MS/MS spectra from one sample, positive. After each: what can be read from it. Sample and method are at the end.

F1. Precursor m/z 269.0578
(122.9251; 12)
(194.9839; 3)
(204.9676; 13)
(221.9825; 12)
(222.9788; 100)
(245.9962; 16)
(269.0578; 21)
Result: Reads as inorganic or metal-containing ion. (p = 0.65). RT = 44 s

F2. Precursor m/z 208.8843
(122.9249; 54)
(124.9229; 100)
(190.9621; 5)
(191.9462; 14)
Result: Reads as inorganic or metal-containing ion. (p = 0.80). RT = 46 s

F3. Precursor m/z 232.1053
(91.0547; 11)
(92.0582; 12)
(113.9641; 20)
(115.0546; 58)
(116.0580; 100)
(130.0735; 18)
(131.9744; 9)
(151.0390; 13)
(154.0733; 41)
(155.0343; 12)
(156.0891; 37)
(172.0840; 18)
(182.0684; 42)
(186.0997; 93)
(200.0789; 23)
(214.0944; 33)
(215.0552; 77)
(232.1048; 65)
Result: Ion formula C14H15O3+; adduct and structure open. The selected precursor is its M+1 isotope peak. RT = 74 s

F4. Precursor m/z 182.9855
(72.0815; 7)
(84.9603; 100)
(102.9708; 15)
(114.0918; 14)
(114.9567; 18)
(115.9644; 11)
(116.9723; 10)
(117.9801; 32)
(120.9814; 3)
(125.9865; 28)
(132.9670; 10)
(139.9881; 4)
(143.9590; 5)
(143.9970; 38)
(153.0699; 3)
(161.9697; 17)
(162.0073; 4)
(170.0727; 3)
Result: Reads as inorganic or metal-containing ion. (p = 0.65). RT = 135 s

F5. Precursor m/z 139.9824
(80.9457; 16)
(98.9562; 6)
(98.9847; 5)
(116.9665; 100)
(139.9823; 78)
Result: Reads as inorganic or metal-containing ion. (p = 0.65). RT = 138 s

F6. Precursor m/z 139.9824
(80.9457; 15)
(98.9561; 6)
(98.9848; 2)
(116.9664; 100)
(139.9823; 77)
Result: Reads as inorganic or metal-containing ion. (p = 0.65). RT = 224 s

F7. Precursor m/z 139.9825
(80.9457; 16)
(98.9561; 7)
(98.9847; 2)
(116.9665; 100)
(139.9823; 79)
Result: Reads as inorganic or metal-containing ion. (p = 0.65). RT = 271 s

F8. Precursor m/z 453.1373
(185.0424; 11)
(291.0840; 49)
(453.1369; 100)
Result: Ion formula C19H26NaO11+; adduct and structure open. (p = 0.96). RT = 365 s.
Peaks: 185.0424 = C6H10NaO5+ | 291.0840 = C13H16NaO6+ loss of C6H10O5 | 453.1369 = C19H26NaO11+ (precursor)

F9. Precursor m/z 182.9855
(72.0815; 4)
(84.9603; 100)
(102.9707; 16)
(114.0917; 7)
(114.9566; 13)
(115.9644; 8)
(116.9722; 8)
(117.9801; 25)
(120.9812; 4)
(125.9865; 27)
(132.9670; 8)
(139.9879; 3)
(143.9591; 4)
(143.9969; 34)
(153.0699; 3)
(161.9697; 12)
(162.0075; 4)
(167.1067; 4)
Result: Reads as inorganic or metal-containing ion. (p = 0.65). RT = 375 s

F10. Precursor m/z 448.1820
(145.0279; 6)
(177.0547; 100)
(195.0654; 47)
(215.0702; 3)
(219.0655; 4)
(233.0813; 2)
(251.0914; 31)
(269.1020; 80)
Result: [M+NH4]+ of C19H26O11; a weak lead is COc1cc(C=CC(=O)OCC(CO)OC2OC(CO)C(O)C(O)C2O)ccc1O or something close to it. (p = 0.51). RT = 384 s.
Peaks: 145.0279 = C9H5O2+ | 177.0547 = C10H9O3+ | 195.0654 = C10H11O4+ | 219.0655 = C12H11O4+ | 251.0914 = C13H15O5+ loss of C6H15NO6 | 269.1020 = C13H17O6+ loss of C6H13NO5

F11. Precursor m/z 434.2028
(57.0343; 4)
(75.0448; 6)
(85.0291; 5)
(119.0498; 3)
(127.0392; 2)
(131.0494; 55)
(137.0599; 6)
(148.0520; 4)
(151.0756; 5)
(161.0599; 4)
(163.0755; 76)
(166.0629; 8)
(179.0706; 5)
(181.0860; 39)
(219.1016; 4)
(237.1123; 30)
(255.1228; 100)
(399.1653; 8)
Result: [M+NH4]+ of C19H28O10; a weak lead is COc1cc(C=CCO)ccc1OC(CO)COC1OC(CO)C(O)C(O)C1O or something close to it. (p = 0.52). RT = 397 s.
Peaks: 57.0343 = C3H5O+ | 75.0448 = C3H7O2+ | 85.0291 = C4H5O2+ | 131.0494 = C9H7O+ | 137.0599 = C8H9O2+ | 151.0756 = C9H11O2+ | 161.0599 = C10H9O2+ | 163.0755 = C10H11O2+ | 179.0706 = C10H11O3+ | 181.0860 = C10H13O3+ | 237.1123 = C13H17O4+ loss of C6H15NO6 | 255.1228 = C13H19O5+ loss of C6H13NO5 | 399.1653 = C19H27O9+ loss of H2O + NH3
Chance of each structure for C19H28O10 [M+NH4]+: COc1cc(C=CCO)ccc1OC(CO)COC1OC(CO)C(O)C(O)C1O 28% | COc1cc(C=CCOC(CO)COC2OC(CO)C(O)C(O)C2O)ccc1O 13% | none of these 59%

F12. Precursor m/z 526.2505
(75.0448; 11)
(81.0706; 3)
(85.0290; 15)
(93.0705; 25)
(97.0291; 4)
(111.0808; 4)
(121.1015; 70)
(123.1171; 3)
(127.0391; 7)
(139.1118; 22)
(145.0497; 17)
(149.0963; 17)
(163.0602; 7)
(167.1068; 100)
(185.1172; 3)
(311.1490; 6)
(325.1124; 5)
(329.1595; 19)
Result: [M+NH4]+ of C22H36O13; a weak lead is CC(=CCOC1OC(CO)C(O)C(O)C1O)CCC=C(C)C(=O)OC1OC(CO)C(O)C(O)C1O or something close to it. (p = 0.51). RT = 449 s.
Peaks: 75.0448 = C3H7O2+ | 85.0290 = C4H5O2+ | 93.0705 = C7H9+ | 97.0291 = C5H5O2+ | 111.0808 = C7H11O+ | 121.1015 = C9H13+ | 127.0391 = C6H7O3+ | 139.1118 = C9H15O+ | 145.0497 = C6H9O4+ | 149.0963 = C10H13O+ | 163.0602 = C6H11O5+ | 167.1068 = C10H15O2+ | 325.1124 = C12H21O10+ | 329.1595 = C16H25O7+ loss of C6H15NO6
Chance of each structure for C22H36O13 [M+NH4]+: CC(=CCOC1OC(CO)C(O)C(O)C1O)CCC=C(C)C(=O)OC1OC(CO)C(O)C(O)C1O 20% | 6-O-Oleuropeoylsucrose, CC(C)(O)C1CC=C(C(=O)OCC2OC(OC3(CO)OC(CO)C(O)C3O)C(O)C(O)C2O)CC1 3% | none of these 77%

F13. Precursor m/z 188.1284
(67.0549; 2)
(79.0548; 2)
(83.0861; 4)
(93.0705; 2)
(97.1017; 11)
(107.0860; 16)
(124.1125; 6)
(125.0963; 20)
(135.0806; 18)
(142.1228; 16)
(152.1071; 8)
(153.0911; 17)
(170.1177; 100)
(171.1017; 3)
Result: [M+H]+ of C9H17NO3; best candidate, uncertain: 9-amino-9-oxononanoic acid, NC(=O)CCCCCCCC(=O)O. Class: Fatty Acyls. (p = 0.53). RT = 487 s.
Peaks: 83.0861 = C6H11+ loss of C3H7NO3 | 97.1017 = C7H13+ loss of C2H5NO3 | 107.0860 = C8H11+ loss of CH7NO3 | 124.1125 = C8H14N+ loss of CH2O2 + H2O | 125.0963 = C8H13O+ loss of CH5NO2 | 135.0806 = C9H11O+ loss of 2 H2O + NH3 | 142.1228 = C8H16NO+ loss of CH2O2 | 152.1071 = C9H14NO+ loss of 2 H2O | 153.0911 = C9H13O2+ loss of H2O + NH3 | 170.1177 = C9H16NO2+ loss of H2O
Chance of each structure for C9H17NO3 [M+H]+: 9-amino-9-oxononanoic acid, NC(=O)CCCCCCCC(=O)O 53% | 8-amino-7-oxononanoic acid, CC(N)C(=O)CCCCCC(=O)O 7% | 8-amino-2-methyl-8-oxooctanoic acid, CC(CCCCCC(N)=O)C(=O)O 5% | none of these 35%

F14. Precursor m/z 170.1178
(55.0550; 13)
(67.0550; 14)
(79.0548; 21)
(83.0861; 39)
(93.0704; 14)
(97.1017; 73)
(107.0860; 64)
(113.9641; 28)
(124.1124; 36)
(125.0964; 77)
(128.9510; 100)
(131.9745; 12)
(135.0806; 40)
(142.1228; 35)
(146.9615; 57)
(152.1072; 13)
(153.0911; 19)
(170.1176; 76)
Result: Ion formula C9H16NO2+; adduct and structure open. (p = 0.99). RT = 488 s.
Peaks: 55.0550 = C4H7+ loss of C5H9NO2 | 67.0550 = C5H7+ loss of C4H9NO2 | 79.0548 = C6H7+ loss of C3H9NO2 | 83.0861 = C6H11+ loss of C3H5NO2 | 93.0704 = C7H9+ loss of C2H7NO2 | 97.1017 = C7H13+ loss of C2H3NO2 | 107.0860 = C8H11+ loss of CH5NO2 | 124.1124 = C8H14N+ loss of CH2O2 | 125.0964 = C8H13O+ loss of CH3NO | 135.0806 = C9H11O+ loss of H2O + NH3 | 142.1228 = C8H16NO+ loss of CO | 152.1072 = C9H14NO+ loss of H2O | 153.0911 = C9H13O2+ loss of NH3 | 170.1176 = C9H16NO2+ (precursor)

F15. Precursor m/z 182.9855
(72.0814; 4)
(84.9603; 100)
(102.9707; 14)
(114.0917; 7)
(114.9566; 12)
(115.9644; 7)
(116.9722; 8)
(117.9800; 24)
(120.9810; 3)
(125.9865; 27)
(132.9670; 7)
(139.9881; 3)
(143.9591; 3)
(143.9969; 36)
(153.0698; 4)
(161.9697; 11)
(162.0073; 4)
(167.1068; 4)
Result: Reads as inorganic or metal-containing ion. (p = 0.65). RT = 512 s

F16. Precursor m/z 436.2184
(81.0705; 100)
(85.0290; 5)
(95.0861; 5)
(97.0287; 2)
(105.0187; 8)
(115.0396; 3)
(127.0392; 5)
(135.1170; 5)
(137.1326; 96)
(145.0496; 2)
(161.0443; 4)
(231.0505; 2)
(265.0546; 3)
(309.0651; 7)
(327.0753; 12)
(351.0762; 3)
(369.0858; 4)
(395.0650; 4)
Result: Tentative composition C19H34NO10+. The call may need more than this one scan. (p = 0.69). RT = 543 s.
Peaks: 81.0705 = C6H9+ | 85.0290 = C4H5O2+ | 95.0861 = C7H11+ | 105.0187 = C3H5O4+ | 127.0392 = C6H7O3+ | 135.1170 = C10H15+ | 137.1326 = C10H17+ | 161.0443 = C6H9O5+

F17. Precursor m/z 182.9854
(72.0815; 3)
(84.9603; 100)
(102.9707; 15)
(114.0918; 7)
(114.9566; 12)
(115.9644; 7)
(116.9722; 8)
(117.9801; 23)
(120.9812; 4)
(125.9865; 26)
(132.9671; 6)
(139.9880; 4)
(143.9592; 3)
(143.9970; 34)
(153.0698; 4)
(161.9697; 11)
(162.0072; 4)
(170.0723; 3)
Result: Reads as inorganic or metal-containing ion. (p = 0.80). RT = 561 s

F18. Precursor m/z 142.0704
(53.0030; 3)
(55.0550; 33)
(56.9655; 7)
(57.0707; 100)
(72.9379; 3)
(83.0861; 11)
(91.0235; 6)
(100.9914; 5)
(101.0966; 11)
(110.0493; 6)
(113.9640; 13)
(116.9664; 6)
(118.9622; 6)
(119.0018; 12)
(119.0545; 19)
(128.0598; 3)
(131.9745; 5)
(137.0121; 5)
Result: Fragments with one fitting formula: 83.0861 C6H11+. RT = 578 s

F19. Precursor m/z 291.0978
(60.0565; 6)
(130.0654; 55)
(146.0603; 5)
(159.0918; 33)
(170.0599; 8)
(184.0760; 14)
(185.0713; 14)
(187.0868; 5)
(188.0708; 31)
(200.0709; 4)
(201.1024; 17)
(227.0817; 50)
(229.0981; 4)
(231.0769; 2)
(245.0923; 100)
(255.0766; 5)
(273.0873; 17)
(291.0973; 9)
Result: [M+H]+ of C14H14N2O5; best candidate, uncertain: Malonyltryptophan, O=C(O)CC(=O)NC(Cc1c[nH]c2ccccc12)C(=O)O. (p = 0.67). RT = 579 s.
Peaks: 130.0654 = C9H8N+ loss of C5H7NO5 | 146.0603 = C9H8NO+ loss of C5H7NO4 | 159.0918 = C10H11N2+ loss of C4H4O5 | 170.0599 = C11H8NO+ loss of C3H7NO4 | 184.0760 = C12H10NO+ loss of C2H5NO4 | 185.0713 = C11H9N2O+ loss of C3H6O4 | 187.0868 = C11H11N2O+ loss of C3H4O4 | 188.0708 = C11H10NO2+ loss of C3H5NO3 | 200.0709 = C12H10NO2+ loss of C2H5NO3 | 201.1024 = C12H13N2O+ loss of C2H2O4 | 227.0817 = C13H11N2O2+ loss of CH2O2 + H2O | 245.0923 = C13H13N2O3+ loss of CH2O2 | 255.0766 = C14H11N2O3+ loss of 2 H2O | 273.0873 = C14H13N2O4+ loss of H2O | 291.0973 = C14H15N2O5+ (precursor)
Chance of each structure for C14H14N2O5 [M+H]+: Malonyltryptophan, O=C(O)CC(=O)NC(Cc1c[nH]c2ccccc12)C(=O)O 67% | none of these 33%

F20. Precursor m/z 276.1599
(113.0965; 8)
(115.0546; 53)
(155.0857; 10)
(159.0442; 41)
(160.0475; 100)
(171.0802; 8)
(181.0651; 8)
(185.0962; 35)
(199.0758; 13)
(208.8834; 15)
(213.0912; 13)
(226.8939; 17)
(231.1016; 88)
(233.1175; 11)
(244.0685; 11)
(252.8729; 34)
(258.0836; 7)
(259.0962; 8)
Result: Ion formula C16H22NO3+; adduct and structure open. (p = 0.99). RT = 601 s.
Peaks: 113.0965 = C7H13O+ loss of C9H9NO2 | 115.0546 = C9H7+ loss of C7H15NO3 | 155.0857 = C12H11+ loss of C4H11NO3 | 159.0442 = C10H7O2+ loss of C6H15NO | 171.0802 = C12H11O+ loss of C4H11NO2 | 181.0651 = C13H9O+ loss of C3H13NO2 | 185.0962 = C13H13O+ loss of C3H9NO2 | 199.0758 = C13H11O2+ loss of C3H11NO | 213.0912 = C14H13O2+ loss of C2H9NO | 231.1016 = C14H15O3+ loss of C2H7N | 233.1175 = C14H17O3+ loss of C2H5N

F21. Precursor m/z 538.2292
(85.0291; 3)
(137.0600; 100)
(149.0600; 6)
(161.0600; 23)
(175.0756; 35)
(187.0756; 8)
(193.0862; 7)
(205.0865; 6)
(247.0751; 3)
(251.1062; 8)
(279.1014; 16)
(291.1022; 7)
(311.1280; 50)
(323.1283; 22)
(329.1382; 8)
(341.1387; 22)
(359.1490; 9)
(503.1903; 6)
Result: [M+NH4]+ of C26H32O11; a weak lead is COc1cc(C2Oc3c(OC)cc(C=CCO)cc3C2COC2OC(CO)C(O)C(O)C2O)ccc1O or something close to it. (p = 0.51). RT = 613 s.
Peaks: 137.0600 = C8H9O2+ | 149.0600 = C9H9O2+ | 161.0600 = C10H9O2+ | 175.0756 = C11H11O2+ | 187.0756 = C12H11O2+ | 193.0862 = C11H13O3+ | 205.0865 = C12H13O3+ | 251.1062 = C17H15O2+ | 279.1014 = C18H15O3+ | 291.1022 = C19H15O3+ | 311.1280 = C19H19O4+ | 329.1382 = C19H21O5+ | 341.1387 = C20H21O5+ loss of C6H15NO6 | 359.1490 = C20H23O6+ loss of C6H13NO5
Chance of each structure for C26H32O11 [M+NH4]+: Dehydrodiconiferyl alcohol 4-O-beta-D-glucopyranoside, COc1cc(C2Oc3c(OC)cc(C=CCO)cc3C2CO)ccc1OC1OC(CO)C(O)C(O)C1O 30% | COc1cc(C2Oc3c(OC)cc(C=CCO)cc3C2COC2OC(CO)C(O)C(O)C2O)ccc1O 5% | COc1cc(C2Oc3c(OC)cc(C=CCOC4OC(CO)C(O)C(O)C4O)cc3C2CO)ccc1O 5% | none of these 60%

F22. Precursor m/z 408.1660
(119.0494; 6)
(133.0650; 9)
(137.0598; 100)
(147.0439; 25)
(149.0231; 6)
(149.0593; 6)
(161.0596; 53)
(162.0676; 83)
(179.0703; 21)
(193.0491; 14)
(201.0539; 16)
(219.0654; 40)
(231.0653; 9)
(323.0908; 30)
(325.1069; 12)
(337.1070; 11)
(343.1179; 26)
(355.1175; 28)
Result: [M+NH4]+ of C20H22O8; a weak lead is Erythro-guaiacylglycerol-, COc1cc(C(O)C(CO)Oc2ccc(C=CC(=O)O)cc2OC)ccc1O or something close to it. (p = 0.50). RT = 627 s.
Peaks: 119.0494 = C8H7O+ | 133.0650 = C9H9O+ | 137.0598 = C8H9O2+ | 147.0439 = C9H7O2+ | 149.0231 = C8H5O3+ | 149.0593 = C9H9O2+ | 161.0596 = C10H9O2+ | 162.0676 = C10H10O2+• | 179.0703 = C10H11O3+ | 193.0491 = C10H9O4+ | 201.0539 = C12H9O3+ | 219.0654 = C12H11O4+ loss of C8H15NO4 | 231.0653 = C13H11O4+ loss of C7H15NO4 | 325.1069 = C19H17O5+ loss of CH9NO3 | 337.1070 = C20H17O5+ loss of H9NO3 | 343.1179 = C19H19O6+ loss of CH7NO2 | 355.1175 = C20H19O6+ loss of 2 H2O + NH3
Chance of each structure for C20H22O8 [M+NH4]+: Erythro-guaiacylglycerol-, COc1cc(C(O)C(CO)Oc2ccc(C=CC(=O)O)cc2OC)ccc1O 36% | COc1cc(C2Oc3cc(CCC(=O)O)cc(OC)c3OC2CO)ccc1O (in silico) 3% | none of these 61%

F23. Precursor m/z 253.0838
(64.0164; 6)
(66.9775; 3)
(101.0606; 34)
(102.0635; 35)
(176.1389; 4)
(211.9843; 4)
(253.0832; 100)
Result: Ion formula C14H14NaO3+; adduct and structure open. Another ion of the same compound would help confirm this. RT = 637 s

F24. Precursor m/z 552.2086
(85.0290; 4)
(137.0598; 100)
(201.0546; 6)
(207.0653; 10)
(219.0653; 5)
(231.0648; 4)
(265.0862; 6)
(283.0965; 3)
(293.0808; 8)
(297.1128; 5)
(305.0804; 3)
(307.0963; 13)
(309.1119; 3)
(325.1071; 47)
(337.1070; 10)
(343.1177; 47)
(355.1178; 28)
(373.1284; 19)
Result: [M+NH4]+ of C26H30O12; a weak lead is Aegineoside, COc1cc(C2Oc3c(OC)cc(C=CC(=O)O)cc3C2CO)ccc1OC1OC(CO)C(O)C(O)C1O or something close to it. (p = 0.51). RT = 652 s.
Peaks: 85.0290 = C4H5O2+ | 137.0598 = C8H9O2+ | 201.0546 = C12H9O3+ | 207.0653 = C11H11O4+ | 219.0653 = C12H11O4+ | 265.0862 = C17H13O3+ | 293.0808 = C18H13O4+ | 297.1128 = C18H17O4+ | 325.1071 = C19H17O5+ | 343.1177 = C19H19O6+ | 355.1178 = C20H19O6+ loss of C6H15NO6 | 373.1284 = C20H21O7+ loss of C6H13NO5

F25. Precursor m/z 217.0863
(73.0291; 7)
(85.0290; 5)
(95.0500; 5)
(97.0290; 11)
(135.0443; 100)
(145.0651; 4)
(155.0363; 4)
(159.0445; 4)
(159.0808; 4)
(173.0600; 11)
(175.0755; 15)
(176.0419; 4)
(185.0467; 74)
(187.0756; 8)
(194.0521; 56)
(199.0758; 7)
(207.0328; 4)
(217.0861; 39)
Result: Tentative composition C13H13O3+. The call may need more than this one scan. (p = 0.84). RT = 658 s.
Peaks: 73.0291 = C3H5O2+ loss of C10H8O | 85.0290 = C4H5O2+ loss of C9H8O | 95.0500 = C6H7O+ loss of C7H6O2 | 97.0290 = C5H5O2+ loss of C8H8O | 135.0443 = C8H7O2+ loss of C5H6O | 145.0651 = C10H9O+ loss of C3H4O2 | 159.0808 = C11H11O+ loss of C2H2O2 | 173.0600 = C11H9O2+ loss of C2H4O | 175.0755 = C11H11O2+ loss of C2H2O | 187.0756 = C12H11O2+ loss of CH2O | 199.0758 = C13H11O2+ loss of H2O | 217.0861 = C13H13O3+ (precursor)
Chance of each structure: 6-(1,3-benzodioxol-5-yl)hex-5-enoic acid, O=C(O)CCCC=Cc1ccc2c(c1)OCO2 as [M+H-H2O]+ 29% | 6-(3,4-Methylenedioxyphenyl)-3,5-hexadien-2-one, CC(=O)C=CC=Cc1ccc2c(c1)OCO2 as [M+H]+ 19% | 4-(1,3-benzodioxol-5-yl)cyclohex-3-en-1-one, O=C1CC=C(c2ccc3c(c2)OCO3)CC1 as [M+H]+ 3% | none of these 49%

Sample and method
Source: Piper auritum
Acquired on: Q Exactive
This injection: material: leaf
Project: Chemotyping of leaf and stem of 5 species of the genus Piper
Tags: piper
